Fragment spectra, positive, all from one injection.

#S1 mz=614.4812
strong (>30%): 89.0590 [C4H9O2+] 58.0728
medium (5-30%): 57.0698 [C4H9+] 165.1251 71.0864 [C5H11+] 212.9223 133.0838
weak (<5%): 234.1462 541.2315
What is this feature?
Tentatively CCCCCCCCCCCCCOCCOCCOCCOCCOCCOCCOCCOCCOCCO or a related isomer (C31H64O10, [M+NH4]+). RT = 7.9 min.
Ranked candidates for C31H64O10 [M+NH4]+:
- CCCCCCCCCCCCCOCCOCCOCCOCCOCCOCCOCCOCCOCCO, p=0.60
- something else, p=0.40

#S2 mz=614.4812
strong (>30%): 89.0597 [C4H9O2+] 67.0544 [C5H7+]
medium (5-30%): 93.0676
weak (<5%): 73.0295
Annotation?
Ion C31H68NO10+, likely [M+NH4]+ of C31H64O10; structure open. A better scan would help confirm this. RT = 7.9 min.
Ranked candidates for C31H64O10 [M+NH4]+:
- CCCCCCCCCCCCCOCCOCCOCCOCCOCCOCCOCCOCCOCCO, p=0.33
- CCCCCCCOCCOCCOCCOCCOCCOCCOCCOCCOCCOCCCCCC, p=0.06
- CCCCCCCCOCCOCCOCCOCCOCCOCCOCCOCCOCCOCCCCC, p=0.05
- something else, p=0.56

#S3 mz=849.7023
strong (>30%): 184.0730 [C5H15NO4P+] 86.0963 [C5H12N+] 60.0814 [C3H10N+]
medium (5-30%): 89.0586 133.0841 55.0539 [C4H7+] 98.9832 [H4O4P+] 146.9788 60.0449 [C2H6NO+] 168.0683 [C11H8N2+•] 204.0532 87.1002 85.1013 [C6H13+] 75.0450 369.1269
weak (<5%): 186.0766 185.0780
What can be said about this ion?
Likely the lipid PC 39:0 (C47H94NO8P, [M+NH4]+). RT = 7.9 min

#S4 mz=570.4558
strong (>30%): 89.0592 [C4H9O2+] 133.0860 [C6H13O3+]
medium (5-30%): 511.1965 234.0668 72.0795 99.0439 [C5H7O2+] 87.0456 90.0641
weak (<5%): 330.2746 85.0992
What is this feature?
Ion C29H64NO9+, likely [M+NH4]+ of C29H60O9; structure open. Class: Organooxygen compounds. RT = 7.9 min.
Ranked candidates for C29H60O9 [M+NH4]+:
- CCCCCCCCCCCC(C)OCCOCCOCCOCCOCCOCCOCCOCCO, p=0.26
- CCCCCCCCCCCCCOCCOCCOCCOCCOCCOCCOCCOCCO, p=0.14
- CCCCCCCCCCC(CC)OCCOCCOCCOCCOCCOCCOCCOCCO (in silico), p=0.04
- CCCCCCC(CCCCCC)OCCOCCOCCOCCOCCOCCOCCOCCO (in silico), p=0.03
- something else, p=0.53

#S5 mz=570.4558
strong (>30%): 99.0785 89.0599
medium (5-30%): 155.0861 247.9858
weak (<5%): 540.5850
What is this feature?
Ion formula C29H64NO9+; adduct and structure open. A better scan would help confirm this. Much of the strong signal is not assigned to this ion. RT = 7.9 min

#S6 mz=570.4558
strong (>30%): 89.0591 [C4H9O2+] 133.0855 [C6H13O3+] 371.2246
medium (5-30%): 177.1101 197.1252 73.0298 57.0701 [C4H9+] 511.7315 265.1611 309.1889 [C14H29O7+] 323.1884 141.1675 570.4567 [C29H64NO9+ precursor]
weak (<5%): 239.1457 373.2310 103.0360 383.2395 134.0908 496.3845 525.8924
Annotation?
Tentative composition C29H64NO9+. A better scan would help confirm this. RT = 7.9 min.
Ranked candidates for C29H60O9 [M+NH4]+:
- CCCCCCCCOCCOCCOCCOCCOCCOCCOCCOCCOCCCCC, p=0.09
- CCCCCCCCCCCCCOCCOCCOCCOCCOCCOCCOCCOCCO, p=0.06
- CCCCCCCOCCOCCOCCOCCOCCOCCOCCOCCOCCCCCC, p=0.05
- something else, p=0.80

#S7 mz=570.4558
strong (>30%): 89.0591 [C4H9O2+] 133.0855 [C6H13O3+]
medium (5-30%): 89.0456 338.2286 172.1094 97.0998 298.1201 143.0860 [C11H11+] 90.0617 57.0682 404.9965
weak (<5%): 159.0786
What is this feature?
Ion C29H64NO9+, likely [M+NH4]+ of C29H60O9; structure open. RT = 7.9 min.
Ranked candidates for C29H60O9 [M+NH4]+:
- CCCCCCCCOCCOCCOCCOCCOCCOCCOCCOCCOCCCCC, p=0.14
- CCCCCCCCCCCCCOCCOCCOCCOCCOCCOCCOCCOCCO, p=0.09
- CCCCCCCOCCOCCOCCOCCOCCOCCOCCOCCOCCCCCC, p=0.08
- something else, p=0.69

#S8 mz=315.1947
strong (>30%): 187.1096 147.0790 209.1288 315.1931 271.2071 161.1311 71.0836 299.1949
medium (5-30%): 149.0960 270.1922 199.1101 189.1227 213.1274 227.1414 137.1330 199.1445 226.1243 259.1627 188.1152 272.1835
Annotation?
Ion C20H27O3+, likely [M+H]+ of C20H26O3; structure open. Much of the strong signal is not assigned to this ion. RT = 7.9 min

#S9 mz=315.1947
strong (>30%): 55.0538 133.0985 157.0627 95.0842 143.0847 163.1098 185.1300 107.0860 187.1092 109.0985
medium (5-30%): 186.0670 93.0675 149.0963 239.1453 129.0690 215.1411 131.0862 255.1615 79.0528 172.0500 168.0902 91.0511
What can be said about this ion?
Ion formula C20H27O3+; adduct and structure open. RT = 7.9 min

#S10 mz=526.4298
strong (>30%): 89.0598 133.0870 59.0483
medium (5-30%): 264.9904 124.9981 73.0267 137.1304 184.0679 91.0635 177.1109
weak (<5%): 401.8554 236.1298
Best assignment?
Ion formula C27H60NO8+; adduct and structure open. A better scan would help confirm this. RT = 7.9 min

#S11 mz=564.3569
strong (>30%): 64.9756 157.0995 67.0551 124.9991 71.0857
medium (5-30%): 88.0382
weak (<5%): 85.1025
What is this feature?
Tentative composition C24H54NO13+. A better scan would help confirm this. Much of the strong signal is not assigned to this ion. RT = 7.9 min

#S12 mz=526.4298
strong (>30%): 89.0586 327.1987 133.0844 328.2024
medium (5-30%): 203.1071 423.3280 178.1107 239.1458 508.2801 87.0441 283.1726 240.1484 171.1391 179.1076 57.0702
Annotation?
Ion formula C27H60NO8+; adduct and structure open. A better scan would help confirm this. RT = 7.9 min

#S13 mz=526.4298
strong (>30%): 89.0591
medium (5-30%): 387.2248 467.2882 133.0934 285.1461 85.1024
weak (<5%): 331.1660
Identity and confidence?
Tentative composition C27H60NO8+. RT = 7.9 min.
Ranked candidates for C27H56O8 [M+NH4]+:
- CCCCCCCCCCCCCOCCOCCOCCOCCOCCOCCOCCO, p=0.10
- something else, p=0.90

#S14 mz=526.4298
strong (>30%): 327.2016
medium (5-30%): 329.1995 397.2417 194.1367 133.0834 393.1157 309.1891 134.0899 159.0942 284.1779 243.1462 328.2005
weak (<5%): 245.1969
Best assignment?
Ion formula C27H60NO8+; adduct and structure open. A better scan would help confirm this. Much of the strong signal is not assigned to this ion. RT = 8.0 min

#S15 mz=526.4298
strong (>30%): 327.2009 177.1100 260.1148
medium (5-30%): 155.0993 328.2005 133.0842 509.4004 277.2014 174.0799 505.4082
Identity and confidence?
Ion formula C27H60NO8+; adduct and structure open. A better scan would help confirm this. RT = 8.0 min

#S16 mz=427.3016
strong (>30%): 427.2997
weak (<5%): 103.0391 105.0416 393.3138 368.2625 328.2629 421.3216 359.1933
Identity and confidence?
Mass differences fit H2S to 393.3138. Small ions: 103.0391 C4H7O3+. Formula: undetermined. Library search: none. RT = 8.0 min

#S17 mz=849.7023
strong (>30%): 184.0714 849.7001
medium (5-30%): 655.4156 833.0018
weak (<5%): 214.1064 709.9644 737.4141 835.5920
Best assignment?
Tentative composition C47H98N2O8P+. RT = 8.0 min

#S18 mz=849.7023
strong (>30%): 184.0721 [C5H15NO4P+] 849.7020 [C47H98N2O8P+ precursor]
medium (5-30%): 798.5060 783.4784
weak (<5%): 86.0951 665.5547 818.5330 184.8982
What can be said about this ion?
Tentative composition C47H98N2O8P+. A better scan would help confirm this. RT = 8.0 min

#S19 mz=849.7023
strong (>30%): 184.0728 [C5H15NO4P+]
medium (5-30%): 83.0852 [C6H11+] 60.0799 [C3H10N+] 86.0967 [C5H12N+] 71.0853 [C5H11+] 185.0791 146.9818
weak (<5%): 104.1050 124.9980 [C4HN2O3+] 186.0789 69.0694
Identity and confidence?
Tentative composition C47H98N2O8P+. RT = 8.0 min

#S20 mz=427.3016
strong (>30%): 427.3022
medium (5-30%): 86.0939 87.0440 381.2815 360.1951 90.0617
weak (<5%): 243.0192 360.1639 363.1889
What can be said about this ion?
Tentative composition C20H39N6O4+. RT = 8.1 min

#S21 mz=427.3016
strong (>30%): 85.0265 [C2H6NaO2+] 259.2212 127.0214 171.0758 117.0674
medium (5-30%): 136.1160
Annotation?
Tentative composition C22H44NaO6+. RT = 8.1 min.
Ranked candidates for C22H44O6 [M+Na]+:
- 2-hexadecoxy-6-(hydroxymethyl)oxane-3,4,5-triol, CCCCCCCCCCCCCCCCOC1OC(CO)C(O)C(O)C1O, p=0.45
- something else, p=0.55

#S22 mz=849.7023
strong (>30%): 184.0729 [C5H15NO4P+] 849.6993 [C47H98N2O8P+ precursor]
medium (5-30%): 105.1063 179.1172 [C10H15N2O+] 185.0764 326.0504 86.0957 [C5H12N+] 835.5923 608.3788 768.8928
weak (<5%): 784.7480 591.4502 [C31H64N2O6P+] 458.1770 809.5276 485.2776
What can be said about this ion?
Tentative composition C47H98N2O8P+. RT = 8.1 min

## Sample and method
Organism: Tolypocladium inflatum
Acquired on: 6545 Q-TOF LC/MS
Preparation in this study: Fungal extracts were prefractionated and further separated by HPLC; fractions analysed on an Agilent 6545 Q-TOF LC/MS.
Study design: Prefractions and HPLC fractions from four Tolypocladium fungal species were analysed by LC-MS and molecular networking to find peptaibols and related peptides such as tolypocladamide. The runs include methanol blanks and successive fractionation steps of T. inflatum.
Dataset: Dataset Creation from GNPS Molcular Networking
